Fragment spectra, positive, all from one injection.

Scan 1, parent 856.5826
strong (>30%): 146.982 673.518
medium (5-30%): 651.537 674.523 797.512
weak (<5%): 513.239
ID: Tentatively the lipid PC 40:6 (C48H84NO8P, [M+Na]+). Retention time: 1214 s.
Fragment ions: 146.982 = C2H5NaO4P+; 513.239 = C27H39NaO6P+; 651.537 = C43H71O4+; 797.512 = C45H75NaO8P+ loss of C3H9N

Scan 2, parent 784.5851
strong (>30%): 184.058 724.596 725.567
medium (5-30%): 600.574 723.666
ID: Tentative composition C44H83NO8P+. Retention time: 1216 s.

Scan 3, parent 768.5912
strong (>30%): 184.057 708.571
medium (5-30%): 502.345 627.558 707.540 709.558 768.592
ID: Tentative composition C44H83NO7P+. A better scan would help confirm this. Retention time: 1216 s.

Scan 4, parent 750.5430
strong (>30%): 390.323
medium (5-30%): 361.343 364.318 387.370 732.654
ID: Tentative composition C43H77NO7P+. A better scan would help confirm this. Retention time: 1221 s.

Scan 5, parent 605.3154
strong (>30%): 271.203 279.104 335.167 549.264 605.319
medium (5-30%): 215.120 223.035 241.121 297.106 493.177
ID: Composition C33H51O6P2+; not identified further. A better scan would help confirm this. Retention time: 1224 s.

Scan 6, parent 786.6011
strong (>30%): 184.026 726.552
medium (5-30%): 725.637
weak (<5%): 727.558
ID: Tentative composition C44H85NO8P+. Some main peaks are unassigned, so the spectrum may be mixed. Retention time: 1226 s.

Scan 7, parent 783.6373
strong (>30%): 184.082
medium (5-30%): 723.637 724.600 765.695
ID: Composition C45H88N2O6P+; not identified further. A better scan would help confirm this. Retention time: 1245 s.

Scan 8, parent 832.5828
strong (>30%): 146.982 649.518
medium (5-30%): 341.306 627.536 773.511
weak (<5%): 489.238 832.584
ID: Tentatively the lipid PC 38:4 (C46H84NO8P, [M+Na]+). Retention time: 1248 s.
Fragment ions: 146.982 = C2H5NaO4P+; 341.306 = C21H41O3+; 489.238 = C25H39NaO6P+; 773.511 = C43H75NaO8P+ loss of C3H9N; 832.584 = precursor

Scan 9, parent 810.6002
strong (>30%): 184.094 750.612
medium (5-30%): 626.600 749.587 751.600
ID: Tentative composition C46H85NO8P+. Retention time: 1251 s.

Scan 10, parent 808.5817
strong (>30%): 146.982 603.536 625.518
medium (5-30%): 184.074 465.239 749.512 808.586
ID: Tentative composition C44H84NNaO8P+. Retention time: 1262 s.
Fragment ions: 146.982 = C2H5NaO4P+; 465.239 = C23H39NaO6P+; 603.536 = C39H71O4+; 749.512 = C41H75NaO8P+ loss of C3H9N; 808.586 = precursor

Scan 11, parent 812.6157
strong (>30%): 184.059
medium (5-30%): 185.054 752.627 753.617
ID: Composition C46H87NO8P+; not identified further. A better scan would help confirm this. Retention time: 1265 s.

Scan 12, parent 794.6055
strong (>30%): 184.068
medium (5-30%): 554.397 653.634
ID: Tentative composition C46H85NO7P+. Some main peaks are unassigned, so the spectrum may be mixed. Retention time: 1265 s.

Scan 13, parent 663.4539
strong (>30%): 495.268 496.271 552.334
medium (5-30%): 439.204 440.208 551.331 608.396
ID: [M+H]+ of C42H63O4P, probably Tris(2,4-di-tert-butylphenyl)phosphate, CC(C)(C)c1ccc(OP(=O)(Oc2ccc(C(C)(C)C)cc2C(C)(C)C)Oc2ccc(C(C)(C)C)cc2C(C)(C)C)c(C(C)(C)C)c1. Retention time: 1267 s.

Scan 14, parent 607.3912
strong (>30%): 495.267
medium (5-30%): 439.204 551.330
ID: Likely formula C38H55O4P ([M+H]+, ion C38H56O4P+). Retention time: 1269 s.
Candidates for C38H55O4P [M+H]+, with the chance of each: CC(C)(C)c1ccc(OP(=O)(Oc2ccc(C(C)(C)C)cc2C(C)(C)C)Oc2ccc(C(C)(C)C)cc2C(C)(C)C)cc1 (in silico) 0.16; (2-tert-butylphenyl) bis(2,4-ditert-butylphenyl) phosphate, CC(C)(C)c1ccc(OP(=O)(Oc2ccccc2C(C)(C)C)Oc2ccc(C(C)(C)C)cc2C(C)(C)C)c(C(C)(C)C)c1 0.04; other 0.80
Fragment ions: 439.204 = C26H32O4P+; 495.267 = C30H40O4P+; 551.330 = C34H48O4P+ loss of C4H8

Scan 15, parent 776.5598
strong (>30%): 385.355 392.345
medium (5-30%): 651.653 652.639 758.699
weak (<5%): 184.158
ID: Composition C45H79NO7P+; not identified further. A better scan would help confirm this. Retention time: 1289 s.

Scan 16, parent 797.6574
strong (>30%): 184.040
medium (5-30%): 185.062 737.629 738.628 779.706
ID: Likely the lipid SM 41:3;O2 (C46H89N2O6P, [M+H]+). A better scan would help confirm this. Retention time: 1293 s.
Fragment ions: 184.040 = C11H6NO2+

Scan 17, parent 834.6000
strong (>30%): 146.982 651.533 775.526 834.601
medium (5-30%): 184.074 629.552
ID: Tentative composition C46H86NNaO8P+. Retention time: 1296 s.
Fragment ions: 146.982 = C2H5NaO4P+; 775.526 = C43H77NaO8P+ loss of C3H9N; 834.601 = precursor

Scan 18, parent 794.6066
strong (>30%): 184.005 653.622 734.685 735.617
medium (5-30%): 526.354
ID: Tentative composition C46H85NO7P+. Retention time: 1298 s.

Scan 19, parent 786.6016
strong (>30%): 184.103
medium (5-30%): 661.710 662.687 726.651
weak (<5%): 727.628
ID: Tentative composition C44H85NO8P+. A better scan would help confirm this. Retention time: 1302 s.

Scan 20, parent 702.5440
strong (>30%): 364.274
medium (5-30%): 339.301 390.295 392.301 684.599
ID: Composition C39H77NO7P+; not identified further. Likely class: Glycerophospholipids. A better scan would help confirm this. Retention time: 1308 s.

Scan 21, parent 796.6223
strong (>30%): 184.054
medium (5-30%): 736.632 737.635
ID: Tentative composition C46H87NO7P+. Some main peaks are unassigned, so the spectrum may be mixed. Retention time: 1312 s.

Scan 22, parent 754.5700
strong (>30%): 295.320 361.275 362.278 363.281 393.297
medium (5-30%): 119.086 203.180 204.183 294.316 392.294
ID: Small ions: 119.086 C9H11+. No formula scored well. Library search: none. Retention time: 1313 s.

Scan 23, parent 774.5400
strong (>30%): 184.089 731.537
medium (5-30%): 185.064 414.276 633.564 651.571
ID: Tentatively the lipid PE O-38:5 (C43H78NO7P, [M+Na]+). A better scan would help confirm this. Retention time: 1313 s.
Fragment ions: 651.571 = C42H76NaO3+; 731.537 = C42H77NaO6P+ loss of HNCO

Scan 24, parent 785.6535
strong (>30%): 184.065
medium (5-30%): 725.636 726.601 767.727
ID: Likely formula C45H89N2O6P ([M+H]+, ion C45H90N2O6P+). A better scan would help confirm this. Retention time: 1317 s.
Fragment ions: 725.636 = C43H86N2O4P+ loss of C2H4O2

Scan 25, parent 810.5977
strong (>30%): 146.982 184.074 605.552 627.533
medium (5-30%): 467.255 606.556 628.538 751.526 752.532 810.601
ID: Composition C44H86NNaO8P+; not identified further. A better scan would help confirm this. Retention time: 1319 s.
Fragment ions: 146.982 = C2H5NaO4P+; 467.255 = C23H41NaO6P+; 605.552 = C39H73O4+; 751.526 = C41H77NaO8P+ loss of C3H9N; 810.601 = precursor

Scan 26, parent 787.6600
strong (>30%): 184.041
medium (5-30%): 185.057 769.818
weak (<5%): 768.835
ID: Tentative composition C45H90N2O6P+. The selected precursor is its M+2 isotope peak. Retention time: 1319 s.

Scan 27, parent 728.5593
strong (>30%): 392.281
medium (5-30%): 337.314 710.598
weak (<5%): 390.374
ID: Composition C41H79NO7P+; not identified further. A better scan would help confirm this. Retention time: 1325 s.
Fragment ions: 390.374 = C26H48NO+; 392.281 = C23H38NO4+

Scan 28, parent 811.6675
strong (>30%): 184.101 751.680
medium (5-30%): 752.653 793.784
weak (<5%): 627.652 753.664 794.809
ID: Likely the lipid SM 42:3;O2 (C47H91N2O6P, [M+H]+). A better scan would help confirm this. Retention time: 1327 s.
Fragment ions: 753.664 = C45H90N2O4P+ loss of C2H2O2

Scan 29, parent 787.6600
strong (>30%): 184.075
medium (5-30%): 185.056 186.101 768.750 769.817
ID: Tentative composition C45H90N2O6P+. The selected precursor is its M+2 isotope peak. Retention time: 1340 s.

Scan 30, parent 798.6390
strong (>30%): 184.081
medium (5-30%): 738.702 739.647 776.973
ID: Tentative composition C46H89NO7P+. A better scan would help confirm this. Retention time: 1345 s.

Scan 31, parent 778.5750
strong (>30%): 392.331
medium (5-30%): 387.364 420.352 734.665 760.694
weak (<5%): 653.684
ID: Composition C45H81NO7P+; not identified further. A better scan would help confirm this. Retention time: 1346 s.
Fragment ions: 387.364 = C27H47O+

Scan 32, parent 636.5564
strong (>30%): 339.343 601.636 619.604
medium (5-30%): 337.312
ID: Reads as inorganic or metal-containing ion. Retention time: 1348 s.

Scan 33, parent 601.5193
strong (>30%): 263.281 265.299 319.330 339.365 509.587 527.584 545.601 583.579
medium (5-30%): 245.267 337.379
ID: Tentative composition C39H69O4+. Retention time: 1349 s.

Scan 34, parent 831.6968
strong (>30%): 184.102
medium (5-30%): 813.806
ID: Likely formula C47H95N2O7P ([M+H]+, ion C47H96N2O7P+). A better scan would help confirm this. Retention time: 1352 s.

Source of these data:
Acquired on: LTQ Velos ETD
Run type: pooled QC
Method: LC-MS/MS lipidomics positive mode
Study: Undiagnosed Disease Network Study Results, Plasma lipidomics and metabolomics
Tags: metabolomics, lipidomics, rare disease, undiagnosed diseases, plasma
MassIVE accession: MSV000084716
